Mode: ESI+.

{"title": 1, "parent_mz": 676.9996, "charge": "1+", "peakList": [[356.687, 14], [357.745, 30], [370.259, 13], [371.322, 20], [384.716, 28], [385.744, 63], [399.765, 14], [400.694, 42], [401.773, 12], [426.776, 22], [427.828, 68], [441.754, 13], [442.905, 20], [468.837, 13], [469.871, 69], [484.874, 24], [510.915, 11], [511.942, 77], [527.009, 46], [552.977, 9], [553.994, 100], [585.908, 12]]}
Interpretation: Reads as inorganic or metal-containing ion. Elutes at 2650 s.

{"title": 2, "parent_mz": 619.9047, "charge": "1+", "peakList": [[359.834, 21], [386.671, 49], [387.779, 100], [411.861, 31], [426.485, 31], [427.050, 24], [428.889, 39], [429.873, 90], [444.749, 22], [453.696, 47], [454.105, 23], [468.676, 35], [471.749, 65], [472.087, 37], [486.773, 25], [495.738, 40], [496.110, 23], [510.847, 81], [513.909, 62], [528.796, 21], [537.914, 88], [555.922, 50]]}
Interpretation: Reads as inorganic or metal-containing ion. Elutes at 2651 s.

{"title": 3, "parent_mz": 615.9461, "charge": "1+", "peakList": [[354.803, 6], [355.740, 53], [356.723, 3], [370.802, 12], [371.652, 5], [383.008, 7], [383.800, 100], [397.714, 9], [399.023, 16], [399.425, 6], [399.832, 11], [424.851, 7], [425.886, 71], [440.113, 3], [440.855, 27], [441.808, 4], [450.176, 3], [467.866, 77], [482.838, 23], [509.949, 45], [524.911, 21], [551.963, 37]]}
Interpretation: Reads as inorganic or metal-containing ion. Elutes at 2648 s.

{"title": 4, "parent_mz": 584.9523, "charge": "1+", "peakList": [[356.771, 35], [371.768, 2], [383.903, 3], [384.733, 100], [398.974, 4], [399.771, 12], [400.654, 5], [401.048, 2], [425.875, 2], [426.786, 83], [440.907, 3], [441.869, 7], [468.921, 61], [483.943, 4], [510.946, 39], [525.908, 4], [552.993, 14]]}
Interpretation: Reads as inorganic or metal-containing ion. Elutes at 2651 s.

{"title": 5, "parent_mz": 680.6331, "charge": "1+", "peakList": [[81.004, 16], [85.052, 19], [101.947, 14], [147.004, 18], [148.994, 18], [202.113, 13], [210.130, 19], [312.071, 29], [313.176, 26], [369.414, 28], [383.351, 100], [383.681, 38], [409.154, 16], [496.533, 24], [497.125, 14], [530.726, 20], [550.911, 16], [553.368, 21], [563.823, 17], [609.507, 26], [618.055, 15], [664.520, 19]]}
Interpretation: Tentative composition C46H82NO2+. A better scan would help confirm this. Some main peaks are unassigned, so the spectrum may be mixed. Elutes at 2650 s.

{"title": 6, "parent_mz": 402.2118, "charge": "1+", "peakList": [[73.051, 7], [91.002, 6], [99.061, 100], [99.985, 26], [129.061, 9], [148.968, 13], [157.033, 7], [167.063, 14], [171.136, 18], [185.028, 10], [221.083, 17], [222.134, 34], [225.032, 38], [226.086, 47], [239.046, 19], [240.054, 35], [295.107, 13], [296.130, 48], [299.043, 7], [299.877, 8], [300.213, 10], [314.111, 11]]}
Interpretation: Reads as siloxane background ion. A better scan would help confirm this. Elutes at 2649 s.

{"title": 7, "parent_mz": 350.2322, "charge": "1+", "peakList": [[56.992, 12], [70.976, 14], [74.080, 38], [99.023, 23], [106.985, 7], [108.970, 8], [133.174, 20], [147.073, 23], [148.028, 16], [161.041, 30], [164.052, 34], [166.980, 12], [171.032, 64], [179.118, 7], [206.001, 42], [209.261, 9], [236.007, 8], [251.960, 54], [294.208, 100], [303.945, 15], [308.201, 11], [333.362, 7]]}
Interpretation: Tentative composition C20H32NO4+. Some main peaks are unassigned, so the spectrum may be mixed. Elutes at 2650 s.

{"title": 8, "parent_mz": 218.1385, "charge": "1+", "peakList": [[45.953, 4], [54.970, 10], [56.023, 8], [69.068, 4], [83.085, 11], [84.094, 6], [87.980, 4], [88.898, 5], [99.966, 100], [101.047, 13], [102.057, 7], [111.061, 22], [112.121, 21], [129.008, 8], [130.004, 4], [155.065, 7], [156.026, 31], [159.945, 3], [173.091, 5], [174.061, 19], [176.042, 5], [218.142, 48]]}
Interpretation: Tentative composition C10H20NO4+. Some main peaks are unassigned, so the spectrum may be mixed. Elutes at 2648 s.

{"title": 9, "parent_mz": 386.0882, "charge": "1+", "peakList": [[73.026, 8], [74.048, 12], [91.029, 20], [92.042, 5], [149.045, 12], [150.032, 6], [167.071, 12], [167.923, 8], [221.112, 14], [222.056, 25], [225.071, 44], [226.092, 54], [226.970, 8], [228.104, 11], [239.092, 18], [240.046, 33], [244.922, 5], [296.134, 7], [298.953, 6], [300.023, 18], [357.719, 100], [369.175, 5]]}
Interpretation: Unknown. Elutes at 2649 s.

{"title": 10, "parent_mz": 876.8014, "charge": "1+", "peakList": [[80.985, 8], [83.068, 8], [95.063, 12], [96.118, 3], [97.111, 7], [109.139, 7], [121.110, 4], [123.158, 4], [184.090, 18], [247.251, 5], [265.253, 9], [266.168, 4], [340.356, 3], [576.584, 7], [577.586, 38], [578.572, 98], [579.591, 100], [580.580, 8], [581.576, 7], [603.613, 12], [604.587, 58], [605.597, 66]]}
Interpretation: Tentative composition C55H106NO6+. Elutes at 2648 s.

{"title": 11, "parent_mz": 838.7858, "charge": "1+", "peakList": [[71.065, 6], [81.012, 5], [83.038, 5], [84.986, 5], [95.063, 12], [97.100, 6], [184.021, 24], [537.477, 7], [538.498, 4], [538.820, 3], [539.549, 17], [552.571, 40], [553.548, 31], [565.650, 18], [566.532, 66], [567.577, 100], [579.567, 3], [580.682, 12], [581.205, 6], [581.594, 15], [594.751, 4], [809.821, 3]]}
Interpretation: Tentative composition C52H104NO6+. Elutes at 2649 s.

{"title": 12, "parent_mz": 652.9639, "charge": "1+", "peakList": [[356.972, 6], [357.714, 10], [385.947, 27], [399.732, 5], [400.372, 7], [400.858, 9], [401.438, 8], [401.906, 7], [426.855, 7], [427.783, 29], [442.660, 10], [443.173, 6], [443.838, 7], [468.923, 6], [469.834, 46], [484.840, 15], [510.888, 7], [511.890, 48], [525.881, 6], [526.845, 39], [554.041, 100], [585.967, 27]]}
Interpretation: Reads as inorganic or metal-containing ion. Elutes at 2648 s.

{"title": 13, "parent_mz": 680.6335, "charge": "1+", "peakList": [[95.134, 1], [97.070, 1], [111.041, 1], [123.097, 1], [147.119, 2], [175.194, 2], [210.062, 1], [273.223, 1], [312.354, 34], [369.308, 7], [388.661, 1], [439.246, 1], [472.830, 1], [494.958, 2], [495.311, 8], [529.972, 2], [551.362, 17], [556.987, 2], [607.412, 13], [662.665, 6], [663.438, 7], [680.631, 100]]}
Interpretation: Tentative composition C46H82NO2+. A better scan would help confirm this. Elutes at 2648 s.

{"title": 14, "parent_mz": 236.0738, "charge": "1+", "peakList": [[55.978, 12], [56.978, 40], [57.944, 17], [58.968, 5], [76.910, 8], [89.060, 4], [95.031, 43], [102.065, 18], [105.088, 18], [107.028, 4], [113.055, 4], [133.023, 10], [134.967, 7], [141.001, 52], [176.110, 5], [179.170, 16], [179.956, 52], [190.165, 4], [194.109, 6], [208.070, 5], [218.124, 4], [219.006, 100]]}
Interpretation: Tentative composition C12H14NO2S+. A better scan would help confirm this. Some main peaks are unassigned, so the spectrum may be mixed. Elutes at 2648 s.

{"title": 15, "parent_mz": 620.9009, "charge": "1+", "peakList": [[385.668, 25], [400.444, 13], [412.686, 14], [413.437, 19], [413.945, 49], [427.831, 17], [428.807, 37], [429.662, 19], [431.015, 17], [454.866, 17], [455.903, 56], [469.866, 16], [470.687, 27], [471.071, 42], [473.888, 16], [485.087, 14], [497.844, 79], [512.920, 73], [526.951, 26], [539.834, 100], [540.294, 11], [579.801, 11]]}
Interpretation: Reads as inorganic or metal-containing ion. Elutes at 2649 s.

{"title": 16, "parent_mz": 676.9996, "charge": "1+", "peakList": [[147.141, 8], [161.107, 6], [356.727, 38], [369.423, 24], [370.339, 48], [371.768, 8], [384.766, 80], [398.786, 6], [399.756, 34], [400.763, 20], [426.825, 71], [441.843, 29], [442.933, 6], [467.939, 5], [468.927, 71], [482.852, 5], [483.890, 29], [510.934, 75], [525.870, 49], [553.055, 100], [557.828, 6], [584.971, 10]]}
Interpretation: Reads as inorganic or metal-containing ion. Elutes at 2649 s.

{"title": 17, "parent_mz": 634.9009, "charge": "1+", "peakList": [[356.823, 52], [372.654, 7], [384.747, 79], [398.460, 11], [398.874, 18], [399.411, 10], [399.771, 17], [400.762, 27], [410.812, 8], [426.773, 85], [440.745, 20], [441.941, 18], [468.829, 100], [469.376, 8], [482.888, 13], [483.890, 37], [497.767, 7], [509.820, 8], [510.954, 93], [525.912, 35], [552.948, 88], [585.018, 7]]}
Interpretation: Reads as inorganic or metal-containing ion. Elutes at 2648 s.

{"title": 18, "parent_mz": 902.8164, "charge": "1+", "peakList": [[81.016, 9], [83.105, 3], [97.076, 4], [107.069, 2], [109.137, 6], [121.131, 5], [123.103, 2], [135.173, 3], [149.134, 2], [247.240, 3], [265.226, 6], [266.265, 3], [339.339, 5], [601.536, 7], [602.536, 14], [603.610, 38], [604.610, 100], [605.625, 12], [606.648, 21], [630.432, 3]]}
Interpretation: Tentative composition C57H108NO6+. Elutes at 2650 s.

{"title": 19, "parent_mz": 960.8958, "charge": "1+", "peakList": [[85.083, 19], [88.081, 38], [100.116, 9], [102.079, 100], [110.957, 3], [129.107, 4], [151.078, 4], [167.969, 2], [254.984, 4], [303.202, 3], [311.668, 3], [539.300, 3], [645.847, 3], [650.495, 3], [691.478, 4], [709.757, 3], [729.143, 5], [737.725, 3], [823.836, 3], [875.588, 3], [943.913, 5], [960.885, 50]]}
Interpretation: Tentative composition C61H118NO6+. Some main peaks are unassigned, so the spectrum may be mixed. Elutes at 2648 s.

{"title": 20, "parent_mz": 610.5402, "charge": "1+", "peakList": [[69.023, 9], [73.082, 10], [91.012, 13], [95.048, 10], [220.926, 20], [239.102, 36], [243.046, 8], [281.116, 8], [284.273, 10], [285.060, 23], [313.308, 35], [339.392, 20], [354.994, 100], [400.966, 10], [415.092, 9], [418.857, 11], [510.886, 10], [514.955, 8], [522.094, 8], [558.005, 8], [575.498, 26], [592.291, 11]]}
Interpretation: Tentative composition C37H72NO5+. Elutes at 2650 s.

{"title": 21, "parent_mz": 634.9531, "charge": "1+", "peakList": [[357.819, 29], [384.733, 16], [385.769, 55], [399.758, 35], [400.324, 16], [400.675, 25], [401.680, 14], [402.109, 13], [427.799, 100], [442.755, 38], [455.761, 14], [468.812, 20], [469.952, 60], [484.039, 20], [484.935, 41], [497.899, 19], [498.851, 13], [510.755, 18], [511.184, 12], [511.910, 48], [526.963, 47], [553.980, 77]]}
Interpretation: Reads as inorganic or metal-containing ion. Elutes at 2648 s.

{"title": 22, "parent_mz": 879.8112, "charge": "1+", "peakList": [[81.003, 12], [83.073, 13], [95.084, 24], [184.045, 35], [265.076, 15], [339.150, 8], [575.518, 14], [576.521, 11, "C36H68N2O3+•"], [577.366, 19], [577.723, 14], [578.607, 63], [579.595, 100], [580.637, 85, "C39H82NO+"], [597.470, 32], [599.508, 16], [601.517, 12], [603.408, 9], [604.611, 22], [605.645, 58], [606.428, 28], [606.763, 53], [623.541, 24]]}
Interpretation: Tentative composition C54H107N2O6+. This ion alone may not settle the call. Elutes at 2649 s.

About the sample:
Organism or sample type: Homo sapiens
MS platform: Orbitrap Eclipse
Method: MS/MS in quadrupole linear ion trap
Material: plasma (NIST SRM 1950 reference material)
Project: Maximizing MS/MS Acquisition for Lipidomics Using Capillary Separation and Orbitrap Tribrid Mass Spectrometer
Keywords: lipidomics, nanoLC, tribrid instrument
